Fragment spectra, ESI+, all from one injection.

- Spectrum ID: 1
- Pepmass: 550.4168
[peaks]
Ion at 104.106, int. 123 <C5H14NO+>
Ion at 105.070, int. 29
Ion at 105.112, int. 40
Ion at 124.998, int. 77 <C2H6O4P+>
Ion at 184.073, int. 999 <C5H15NO4P+>
Ion at 185.076, int. 45
Ion at 190.991, int. 24
Ion at 258.109, int. 43 <C8H21NO6P+>
Ion at 488.280, int. 45
END
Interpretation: A weak lead: LPC O-21:1, C29H60NO6P, [M+H]+. Estimated probability 0.51. Retention 7.3 min.

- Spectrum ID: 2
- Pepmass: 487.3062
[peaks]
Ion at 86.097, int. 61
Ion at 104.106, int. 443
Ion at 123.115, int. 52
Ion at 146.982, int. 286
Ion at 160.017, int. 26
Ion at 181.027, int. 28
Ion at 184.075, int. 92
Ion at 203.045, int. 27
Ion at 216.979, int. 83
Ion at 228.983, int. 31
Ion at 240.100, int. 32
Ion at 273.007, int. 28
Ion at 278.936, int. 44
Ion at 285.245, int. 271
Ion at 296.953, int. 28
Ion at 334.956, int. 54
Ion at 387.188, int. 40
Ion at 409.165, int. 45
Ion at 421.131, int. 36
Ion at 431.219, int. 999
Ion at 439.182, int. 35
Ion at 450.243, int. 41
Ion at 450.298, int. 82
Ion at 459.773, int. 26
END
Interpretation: Tentative composition C29H43O6+. Another ion of the same compound would help confirm this. Much of the strong signal is not assigned to this ion. Retention 4.5 min.

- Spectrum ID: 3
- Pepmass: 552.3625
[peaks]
Ion at 86.095, int. 36
Ion at 104.107, int. 264 <C5H14NO+>
Ion at 181.029, int. 31
Ion at 184.073, int. 999 <C5H15NO4P+>
Ion at 185.075, int. 53
Ion at 188.070, int. 29
Ion at 240.100, int. 68
Ion at 256.002, int. 56
Ion at 272.975, int. 31
Ion at 272.999, int. 32
Ion at 274.015, int. 31
Ion at 275.996, int. 37
Ion at 282.006, int. 64
Ion at 300.018, int. 83
Ion at 316.031, int. 50
Ion at 330.025, int. 31
Ion at 341.307, int. 55
Ion at 447.304, int. 39
Ion at 490.284, int. 34
Ion at 506.360, int. 225 <C26H53NO6P+ (loss of CH2O2)>
Ion at 507.375, int. 34
Ion at 522.259, int. 59
Ion at 524.267, int. 48
Ion at 524.368, int. 91 <C26H55NO7P+ (loss of CO)>
Ion at 525.374, int. 50
Ion at 526.262, int. 38
Ion at 540.287, int. 36
Ion at 552.358, int. 506
END
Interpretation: A weak lead: PC 19:0, C27H54NO8P, [M+H]+. Estimated probability 0.58. Retention 7.0 min.

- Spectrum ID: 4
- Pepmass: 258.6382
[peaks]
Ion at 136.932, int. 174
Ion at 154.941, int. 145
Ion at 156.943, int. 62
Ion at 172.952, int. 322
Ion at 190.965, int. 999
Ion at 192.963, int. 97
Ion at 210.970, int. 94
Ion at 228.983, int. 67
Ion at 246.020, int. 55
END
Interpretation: Reads as inorganic or metal-containing ion. Estimated probability 0.80. Retention 5.0 min.

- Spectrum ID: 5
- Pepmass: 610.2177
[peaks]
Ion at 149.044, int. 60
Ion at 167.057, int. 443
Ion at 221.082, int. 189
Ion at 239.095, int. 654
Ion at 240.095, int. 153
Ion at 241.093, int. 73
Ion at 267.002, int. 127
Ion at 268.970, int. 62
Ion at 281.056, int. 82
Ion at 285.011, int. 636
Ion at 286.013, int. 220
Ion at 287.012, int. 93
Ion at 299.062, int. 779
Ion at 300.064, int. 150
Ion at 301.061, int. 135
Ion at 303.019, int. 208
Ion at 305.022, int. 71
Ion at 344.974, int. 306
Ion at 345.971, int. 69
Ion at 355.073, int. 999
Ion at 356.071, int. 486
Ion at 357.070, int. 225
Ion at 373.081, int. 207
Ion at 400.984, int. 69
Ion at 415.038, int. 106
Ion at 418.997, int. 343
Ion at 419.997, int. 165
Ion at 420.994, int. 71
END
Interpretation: Reads as siloxane background ion. Estimated probability 0.95. Retention 15.3 min.

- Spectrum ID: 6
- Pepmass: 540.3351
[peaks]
Ion at 104.108, int. 151 <C5H14NO+>
Ion at 105.077, int. 26
Ion at 124.995, int. 40
Ion at 146.977, int. 45
Ion at 181.027, int. 29
Ion at 184.073, int. 999 <C5H15NO4P+>
Ion at 185.074, int. 51
Ion at 258.104, int. 36
Ion at 318.177, int. 26
Ion at 335.255, int. 101
Ion at 336.256, int. 33
Ion at 481.231, int. 198
Ion at 482.231, int. 112
END
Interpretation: Likely formula C25H50NO9P ([M+H]+, ion C25H51NO9P+). Class: Glycerophospholipids. Estimated probability 0.81. Retention 4.7 min.

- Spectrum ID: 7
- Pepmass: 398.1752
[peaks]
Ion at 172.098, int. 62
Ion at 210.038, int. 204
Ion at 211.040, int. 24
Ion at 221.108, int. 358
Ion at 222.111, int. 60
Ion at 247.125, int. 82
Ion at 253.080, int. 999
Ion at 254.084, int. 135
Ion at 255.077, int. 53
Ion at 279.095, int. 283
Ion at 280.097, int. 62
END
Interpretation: Likely Benazeprilat, O=C(O)CN1C(=O)C(NC(CCc2ccccc2)C(=O)O)CCc2ccccc21 or a close isomer (C22H24N2O5, [M+H]+). The selected precursor is its M+1 isotope peak. Estimated probability 0.76. Retention 2.3 min.

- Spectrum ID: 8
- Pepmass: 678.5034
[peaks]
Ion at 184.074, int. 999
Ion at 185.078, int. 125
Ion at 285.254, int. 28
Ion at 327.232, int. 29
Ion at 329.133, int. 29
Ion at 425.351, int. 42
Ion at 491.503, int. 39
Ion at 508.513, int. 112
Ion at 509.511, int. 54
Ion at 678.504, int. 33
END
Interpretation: Likely formula C36H72NO8P ([M+H]+, ion C36H73NO8P+). Class: Glycerophospholipids. Estimated probability 0.82. Retention 9.3 min.

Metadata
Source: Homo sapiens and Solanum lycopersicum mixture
Mass spectrometer: maXis
Study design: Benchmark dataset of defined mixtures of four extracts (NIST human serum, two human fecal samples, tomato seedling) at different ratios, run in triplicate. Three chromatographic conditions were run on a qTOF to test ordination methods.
This injection: serum percent: 100; extract: 70/30 methanol/water, SPE Oasis HLB; material: mixture of human serum (NIST SRM 1950), human fecal extracts and tomato seedling extract
Project: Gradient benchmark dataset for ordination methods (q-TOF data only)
